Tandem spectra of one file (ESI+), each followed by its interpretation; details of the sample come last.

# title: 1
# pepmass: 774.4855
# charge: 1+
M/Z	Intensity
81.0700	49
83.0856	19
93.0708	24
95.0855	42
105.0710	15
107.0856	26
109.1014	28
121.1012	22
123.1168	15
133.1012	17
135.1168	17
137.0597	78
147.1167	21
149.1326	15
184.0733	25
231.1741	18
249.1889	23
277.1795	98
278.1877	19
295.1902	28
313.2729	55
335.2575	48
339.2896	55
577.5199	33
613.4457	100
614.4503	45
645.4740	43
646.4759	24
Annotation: Small ions: 149.1326 C11H17+, 147.1167 C11H15+, 135.1168 C10H15+, 133.1012 C10H13+, 123.1168 C9H15+, 121.1012 C9H13+, 109.1014 C8H13+, 107.0856 C8H11+, 95.0855 C7H11+, 83.0856 C6H11+, 81.0700 C6H9+. Elutes at 6.0 min.

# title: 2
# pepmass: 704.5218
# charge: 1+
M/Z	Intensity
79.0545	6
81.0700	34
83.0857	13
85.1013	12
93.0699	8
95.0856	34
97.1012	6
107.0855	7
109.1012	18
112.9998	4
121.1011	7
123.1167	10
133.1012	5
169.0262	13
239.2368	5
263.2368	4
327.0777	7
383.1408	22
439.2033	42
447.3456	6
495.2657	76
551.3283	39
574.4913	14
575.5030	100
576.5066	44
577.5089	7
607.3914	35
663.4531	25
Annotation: Tentatively CCCCC=CCC=CCCCCCCCC(=O)OC(COC(=O)CCCCCCCCCCCCCCCC)COP(=O)(O)OC or a related isomer (C38H71O8P, [M+NH4]+). Elutes at 6.0 min.

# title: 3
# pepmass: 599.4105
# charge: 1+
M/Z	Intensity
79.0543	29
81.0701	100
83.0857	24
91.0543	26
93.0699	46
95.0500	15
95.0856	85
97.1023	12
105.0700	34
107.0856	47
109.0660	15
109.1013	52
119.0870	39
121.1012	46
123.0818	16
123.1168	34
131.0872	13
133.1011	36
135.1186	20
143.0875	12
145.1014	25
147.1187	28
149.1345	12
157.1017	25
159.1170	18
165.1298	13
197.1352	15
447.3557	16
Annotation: Best ion formula, uncertain: C40H55O4+. Elutes at 6.0 min.
Peak assignments: 159.1170 C12H15+; 157.1017 C12H13+; 145.1014 C11H13+; 133.1011 C10H13+; 123.1168 C9H15+; 121.1012 C9H13+; 109.1013 C8H13+; 107.0856 C8H11+; 105.0700 C8H9+; 95.0856 C7H11+; 95.0500 C6H7O+; 93.0699 C7H9+; 91.0543 C7H7+; 83.0857 C6H11+; 81.0701 C6H9+; 79.0543 C6H7+

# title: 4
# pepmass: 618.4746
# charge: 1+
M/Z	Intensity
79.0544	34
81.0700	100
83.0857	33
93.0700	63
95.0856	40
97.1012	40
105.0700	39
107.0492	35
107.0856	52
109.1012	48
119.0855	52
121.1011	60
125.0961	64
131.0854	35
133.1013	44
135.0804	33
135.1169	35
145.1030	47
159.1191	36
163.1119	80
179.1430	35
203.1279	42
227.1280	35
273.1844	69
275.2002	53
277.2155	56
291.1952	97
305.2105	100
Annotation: Formula candidates: C37H64NO6+ 0.53; C34H68NO6S+ 0.10. Top candidate: [M+NH4]+ of C37H60O6. Under C37H64NO6+: peaks explained: 305.2105 C19H29O3+, 291.1952 C18H27O3+, 277.2155 C18H29O2+, 275.2002 C18H27O2+, 273.1844 C18H25O2+, 227.1280 C12H19O4+, 203.1279 C10H19O4+, 179.1430 C12H19O+, 163.1119 C11H15O+, 135.1169 C10H15+, 135.0804 C9H11O+, 133.1013 C10H13+, 131.0854 C10H11+, 125.0961 C8H13O+, 121.1011 C9H13+, 119.0855 C9H11+, 109.1012 C8H13+, 107.0856 C8H11+, 107.0492 C7H7O+, 105.0700 C8H9+, 97.1012 C7H13+, 95.0856 C7H11+, 93.0700 C7H9+, 83.0857 C6H11+, 81.0700 C6H9+, 79.0544 C6H7+. Elutes at 6.0 min.

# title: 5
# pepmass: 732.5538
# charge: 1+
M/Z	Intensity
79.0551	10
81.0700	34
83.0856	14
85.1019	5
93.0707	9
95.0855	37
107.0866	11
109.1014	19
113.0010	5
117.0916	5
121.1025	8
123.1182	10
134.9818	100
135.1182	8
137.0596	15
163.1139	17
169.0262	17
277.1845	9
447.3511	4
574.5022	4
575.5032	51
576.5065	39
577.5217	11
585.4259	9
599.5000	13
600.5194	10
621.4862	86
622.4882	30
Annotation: Best ion formula, uncertain: C40H79NO8P+. Elutes at 6.0 min.
Peak assignments: 621.4862 C34H70O7P+; 585.4259 C33H62O6P+; 577.5217 C37H69O4+; 575.5032 C37H67O4+; 169.0262 C4H10O5P+; 137.0596 C8H9O2+; 117.0916 C6H13O2+; 109.1014 C8H13+; 107.0866 C8H11+; 95.0855 C7H11+; 93.0707 C7H9+; 85.1019 C6H13+; 83.0856 C6H11+; 81.0700 C6H9+; 79.0551 C6H7+

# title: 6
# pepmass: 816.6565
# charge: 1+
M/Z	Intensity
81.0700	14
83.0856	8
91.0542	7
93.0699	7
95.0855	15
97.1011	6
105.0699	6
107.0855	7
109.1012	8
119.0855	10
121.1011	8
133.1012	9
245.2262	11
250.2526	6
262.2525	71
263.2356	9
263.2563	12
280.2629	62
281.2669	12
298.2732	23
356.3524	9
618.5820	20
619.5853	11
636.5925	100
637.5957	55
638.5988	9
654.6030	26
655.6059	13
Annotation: Ion C46H90NO10+, likely [M+H]+ of C46H89NO10; structure open. Elutes at 6.0 min.
Peak assignments: 655.6059 C44H79O3+; 654.6030 C40H80NO5+; 636.5925 C40H78NO4+; 618.5820 C40H76NO3+; 356.3524 C22H46NO2+; 298.2732 C18H36NO2+; 280.2629 C18H34NO+; 263.2356 C18H31O+; 262.2525 C18H32N+; 250.2526 C17H32N+; 245.2262 C18H29+; 133.1012 C10H13+; 121.1011 C9H13+; 119.0855 C9H11+; 109.1012 C8H13+; 107.0855 C8H11+; 105.0699 C8H9+; 97.1011 C7H13+; 95.0855 C7H11+; 93.0699 C7H9+; 91.0542 C7H7+; 83.0856 C6H11+; 81.0700 C6H9+

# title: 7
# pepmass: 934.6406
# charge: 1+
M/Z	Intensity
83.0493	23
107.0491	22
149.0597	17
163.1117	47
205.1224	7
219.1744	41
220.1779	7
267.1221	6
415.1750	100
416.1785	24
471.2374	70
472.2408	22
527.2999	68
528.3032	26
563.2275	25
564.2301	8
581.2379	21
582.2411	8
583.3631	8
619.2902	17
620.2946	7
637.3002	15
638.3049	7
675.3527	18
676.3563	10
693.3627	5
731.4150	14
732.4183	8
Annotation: Likely CC(C)(C)c1cc(CCC(=O)OCC(CO)(COC(=O)CCc2cc(C(C)(C)C)c(O)c(C(C)(C)C)c2)COC(=O)CCc2cc(C(C)(C)C)c(O)c(C(C)(C)C)c2)cc(C(C)(C)C)c1O (C56H84O10, [M+NH4]+). Elutes at 6.0 min.
Peak assignments: 693.3627 C40H53O10+; 637.3002 C36H45O10+; 583.3631 C35H51O7+; 581.2379 C32H37O10+; 527.2999 C31H43O7+; 471.2374 C27H35O7+; 415.1750 C23H27O7+; 267.1221 C14H19O5+; 219.1744 C15H23O+; 205.1224 C13H17O2+; 163.1117 C11H15O+; 149.0597 C9H9O2+; 107.0491 C7H7O+ hydroxybenzyl; 83.0493 C5H7O+
Chance of each structure for C56H84O10 [M+NH4]+: CC(C)(C)c1cc(CCC(=O)OCC(CO)(COC(=O)CCc2cc(C(C)(C)C)c(O)c(C(C)(C)C)c2)COC(=O)CCc2cc(C(C)(C)C)c(O)c(C(C)(C)C)c2)cc(C(C)(C)C)c1O, p=0.75; not listed, p=0.25

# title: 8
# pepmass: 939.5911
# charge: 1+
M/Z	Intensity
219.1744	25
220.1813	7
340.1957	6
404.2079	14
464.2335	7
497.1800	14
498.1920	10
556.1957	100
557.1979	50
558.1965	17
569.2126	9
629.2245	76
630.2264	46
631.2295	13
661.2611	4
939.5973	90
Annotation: Best ion formula, uncertain: C51H88O13P+. This scan alone may not settle the call. Some main peaks are unassigned, so the spectrum may be mixed. Elutes at 6.0 min.

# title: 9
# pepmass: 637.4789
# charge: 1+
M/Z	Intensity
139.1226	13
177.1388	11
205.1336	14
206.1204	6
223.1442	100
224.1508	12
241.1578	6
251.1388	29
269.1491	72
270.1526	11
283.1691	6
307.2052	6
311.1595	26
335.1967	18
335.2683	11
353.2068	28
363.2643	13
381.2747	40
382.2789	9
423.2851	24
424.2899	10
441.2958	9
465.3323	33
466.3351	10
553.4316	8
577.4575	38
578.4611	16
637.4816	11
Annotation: Mass differences fit C2H4O2 to 577.4575. Small ions: 139.1226 C8H15N2+. Elutes at 6.0 min.

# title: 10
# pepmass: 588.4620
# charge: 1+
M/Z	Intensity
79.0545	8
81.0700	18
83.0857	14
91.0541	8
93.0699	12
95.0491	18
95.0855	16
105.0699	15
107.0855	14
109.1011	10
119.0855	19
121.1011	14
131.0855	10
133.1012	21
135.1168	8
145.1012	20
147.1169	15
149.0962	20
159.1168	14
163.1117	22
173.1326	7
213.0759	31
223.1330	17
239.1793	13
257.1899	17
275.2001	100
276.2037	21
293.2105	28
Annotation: Best ion formula, uncertain: C36H62NO5+. Elutes at 6.1 min.
Peak assignments: 293.2105 C18H29O3+; 275.2001 C18H27O2+; 257.1899 C18H25O+; 239.1793 C18H23+; 223.1330 C13H19O3+; 213.0759 C10H13O5+; 173.1326 C13H17+; 163.1117 C11H15O+; 159.1168 C12H15+; 149.0962 C10H13O+; 147.1169 C11H15+; 145.1012 C11H13+; 135.1168 C10H15+; 133.1012 C10H13+; 131.0855 C10H11+; 121.1011 C9H13+; 119.0855 C9H11+; 109.1011 C8H13+; 107.0855 C8H11+; 105.0699 C8H9+; 95.0855 C7H11+; 95.0491 C6H7O+; 93.0699 C7H9+; 91.0541 C7H7+; 83.0857 C6H11+; 81.0700 C6H9+; 79.0545 C6H7+

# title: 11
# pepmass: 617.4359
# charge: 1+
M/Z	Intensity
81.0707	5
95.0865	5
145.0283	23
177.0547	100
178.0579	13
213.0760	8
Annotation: Small ions: 95.0865 C7H11+, 81.0707 C6H9+. Elutes at 6.1 min.

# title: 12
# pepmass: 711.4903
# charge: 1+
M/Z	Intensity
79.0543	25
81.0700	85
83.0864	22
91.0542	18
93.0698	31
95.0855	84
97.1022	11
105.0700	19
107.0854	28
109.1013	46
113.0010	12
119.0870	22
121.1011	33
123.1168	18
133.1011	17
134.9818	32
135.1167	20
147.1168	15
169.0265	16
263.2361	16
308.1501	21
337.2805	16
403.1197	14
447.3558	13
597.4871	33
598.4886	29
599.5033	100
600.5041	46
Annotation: Ion C38H73NaO8P+, likely [M+Na]+ of C38H73O8P; structure open. Likely class: Glycerophospholipids. This scan alone may not settle the call. Elutes at 6.1 min.
Peak assignments: 599.5033 C37H68NaO4+; 147.1168 C11H15+; 135.1167 C10H15+; 134.9818 CH5NaO4P+; 133.1011 C10H13+; 123.1168 C9H15+; 121.1011 C9H13+; 109.1013 C8H13+; 107.0854 C8H11+; 105.0700 C8H9+; 95.0855 C7H11+; 93.0698 C7H9+; 91.0542 C7H7+; 83.0864 C6H11+; 81.0700 C6H9+; 79.0543 C6H7+
Chance of each structure for C38H73O8P [M+Na]+: CCCCCCCCC=CCCCCCCCC(=O)OC(COC(=O)CCCCCCCCCCCCCCC)COP(=O)(O)OC, p=0.16; CCCCCCCCCC=CCCCCCCCC(=O)OC(COC(=O)CCCCCCCCCCCCCC)COP(=O)(O)OC, p=0.05; not listed, p=0.79

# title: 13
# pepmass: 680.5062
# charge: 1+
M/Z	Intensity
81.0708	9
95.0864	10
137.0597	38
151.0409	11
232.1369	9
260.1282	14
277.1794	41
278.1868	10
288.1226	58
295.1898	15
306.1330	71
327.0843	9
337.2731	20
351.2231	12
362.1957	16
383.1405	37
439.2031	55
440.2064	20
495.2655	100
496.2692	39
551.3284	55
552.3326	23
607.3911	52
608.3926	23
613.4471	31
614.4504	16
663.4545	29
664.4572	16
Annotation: Best ion formula, uncertain: C39H70NO8+. This scan alone may not settle the call. Some main peaks are unassigned, so the spectrum may be mixed. Elutes at 6.1 min.

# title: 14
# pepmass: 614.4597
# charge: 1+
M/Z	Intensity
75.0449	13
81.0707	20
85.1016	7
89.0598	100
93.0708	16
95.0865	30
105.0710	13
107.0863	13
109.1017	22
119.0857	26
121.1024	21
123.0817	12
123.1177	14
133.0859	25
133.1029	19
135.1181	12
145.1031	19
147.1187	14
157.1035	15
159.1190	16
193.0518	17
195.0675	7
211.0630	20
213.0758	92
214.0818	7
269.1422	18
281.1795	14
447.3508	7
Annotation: Small ions: 123.1177 C9H15+, 119.0857 C9H11+, 109.1017 C8H13+, 107.0863 C8H11+, 95.0865 C7H11+, 93.0708 C7H9+, 89.0598 C4H9O2+, 85.1016 C6H13+, 81.0707 C6H9+, 75.0449 C3H7O2+. Commonly read as 89.0598 (polyethylene glycol unit), though other structures fit. Elutes at 6.1 min.

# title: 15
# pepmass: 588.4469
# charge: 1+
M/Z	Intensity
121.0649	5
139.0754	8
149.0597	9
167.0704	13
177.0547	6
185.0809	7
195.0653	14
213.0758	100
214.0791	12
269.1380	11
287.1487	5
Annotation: Ion C32H62NO8+, likely [M+NH4]+ of C32H58O8; structure open. Likely class: Carboxylic acids and derivatives. Elutes at 6.1 min.
Peak assignments: 287.1487 C14H23O6+; 269.1380 C14H21O5+; 213.0758 C10H13O5+; 195.0653 C10H11O4+; 185.0809 C9H13O4+; 177.0547 C10H9O3+; 167.0704 C9H11O3+; 149.0597 C9H9O2+; 139.0754 C8H11O2+; 121.0649 C8H9O+
Chance of each structure for C32H58O8 [M+NH4]+: tris(2-ethylhexyl) 2-acetyloxypropane-1,2,3-tricarboxylate, CCCCC(CC)COC(=O)CC(CC(=O)OCC(CC)CCCC)(OC(C)=O)C(=O)OCC(CC)CCCC, p=0.27; not listed, p=0.73

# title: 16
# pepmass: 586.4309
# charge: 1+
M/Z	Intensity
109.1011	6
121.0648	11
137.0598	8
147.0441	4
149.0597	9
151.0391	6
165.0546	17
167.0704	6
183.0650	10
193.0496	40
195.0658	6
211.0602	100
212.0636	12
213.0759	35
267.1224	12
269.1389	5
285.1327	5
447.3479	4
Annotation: Best ion formula, uncertain: C32H60NO8+. Elutes at 6.1 min.
Peak assignments: 285.1327 C14H21O6+; 269.1389 C14H21O5+; 267.1224 C14H19O5+; 213.0759 C10H13O5+; 211.0602 C10H11O5+; 195.0658 C10H11O4+; 193.0496 C10H9O4+; 183.0650 C9H11O4+; 167.0704 C9H11O3+; 165.0546 C9H9O3+; 151.0391 C8H7O3+; 149.0597 C9H9O2+; 147.0441 C9H7O2+; 137.0598 C8H9O2+; 121.0648 C8H9O+; 109.1011 C8H13+

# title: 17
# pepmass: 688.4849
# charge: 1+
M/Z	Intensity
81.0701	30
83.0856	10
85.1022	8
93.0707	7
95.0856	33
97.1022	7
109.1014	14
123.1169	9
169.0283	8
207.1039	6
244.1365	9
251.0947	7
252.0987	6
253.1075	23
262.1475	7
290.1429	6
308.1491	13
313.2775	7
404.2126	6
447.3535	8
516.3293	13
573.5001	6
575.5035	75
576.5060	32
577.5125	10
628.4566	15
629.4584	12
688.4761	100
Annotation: Small ions: 123.1169 C9H15+, 109.1014 C8H13+, 95.0856 C7H11+, 93.0707 C7H9+, 83.0856 C6H11+, 81.0701 C6H9+. Elutes at 6.1 min.

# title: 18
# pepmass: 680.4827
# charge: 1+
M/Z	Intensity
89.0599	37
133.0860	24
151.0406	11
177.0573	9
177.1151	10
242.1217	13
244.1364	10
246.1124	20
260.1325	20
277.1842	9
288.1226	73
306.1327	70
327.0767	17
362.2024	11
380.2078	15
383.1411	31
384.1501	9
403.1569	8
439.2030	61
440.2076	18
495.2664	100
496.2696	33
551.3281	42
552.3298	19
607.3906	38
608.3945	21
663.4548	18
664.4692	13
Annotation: Tentatively Tris(2,4-di-tert-butylphenyl)phosphate, CC(C)(C)c1ccc(OP(=O)(Oc2ccc(C(C)(C)C)cc2C(C)(C)C)Oc2ccc(C(C)(C)C)cc2C(C)(C)C)c(C(C)(C)C)c1 (C42H63O4P, [M+NH4]+). This scan alone may not settle the call. Elutes at 6.1 min.
Peak assignments: 663.4548 C42H64O4P+ loss of NH3; 607.3906 C38H56O4P+ loss of C4H11N; 551.3281 C34H48O4P+; 495.2664 C30H40O4P+; 439.2030 C26H32O4P+; 383.1411 C22H24O4P+; 327.0767 C18H16O4P+
Chance of each structure for C42H63O4P [M+NH4]+: Tris(2,4-di-tert-butylphenyl)phosphate, CC(C)(C)c1ccc(OP(=O)(Oc2ccc(C(C)(C)C)cc2C(C)(C)C)Oc2ccc(C(C)(C)C)cc2C(C)(C)C)c(C(C)(C)C)c1, p=0.70; not listed, p=0.30

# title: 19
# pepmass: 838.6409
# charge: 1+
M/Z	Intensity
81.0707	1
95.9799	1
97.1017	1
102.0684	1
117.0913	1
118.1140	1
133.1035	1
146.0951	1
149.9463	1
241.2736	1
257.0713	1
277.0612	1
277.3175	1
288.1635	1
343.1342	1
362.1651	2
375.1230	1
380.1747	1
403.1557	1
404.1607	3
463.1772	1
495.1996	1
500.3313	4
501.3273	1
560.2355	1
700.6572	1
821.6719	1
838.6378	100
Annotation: Best ion formula, uncertain: C46H89NNaO10+. Another ion of the same compound would help confirm this. Elutes at 6.1 min.

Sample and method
Sample origin: Zea mays with Bacillus subtilis
Mass spectrometer: Q-Exactive
Preparation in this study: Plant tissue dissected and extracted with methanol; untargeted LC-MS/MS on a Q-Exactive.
This injection: extract: methanol; treatment: Bacillus subtilis inoculation; material: corn plant tissue
Project: Corn-Bacillus Interaction V
Tags: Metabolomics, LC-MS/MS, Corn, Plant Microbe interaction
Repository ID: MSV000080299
